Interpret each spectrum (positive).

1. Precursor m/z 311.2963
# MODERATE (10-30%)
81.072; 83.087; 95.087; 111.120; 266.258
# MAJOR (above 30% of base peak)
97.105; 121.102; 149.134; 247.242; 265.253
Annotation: Composition C20H39O2+; not identified further. RT = 7.5 min

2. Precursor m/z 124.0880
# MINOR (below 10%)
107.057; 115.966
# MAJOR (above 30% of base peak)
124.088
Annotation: Best ion formula, uncertain: C6H10N3+. A better scan would help confirm this. RT = 7.5 min

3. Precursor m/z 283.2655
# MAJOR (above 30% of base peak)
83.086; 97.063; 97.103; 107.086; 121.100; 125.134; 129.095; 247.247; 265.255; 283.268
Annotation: Mass differences fit H2O to 265.255. Small ions: 125.134 C9H17+, 83.086 C6H11+. RT = 7.5 min

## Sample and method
Organism: Homo sapiens
Acquired on: impact
Method: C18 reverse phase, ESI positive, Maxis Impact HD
Material: feces
Time: day 0
Extract: ethanol-water (9:1)
Clinical group: healthy
Study: Malawi Legume Study
Accession: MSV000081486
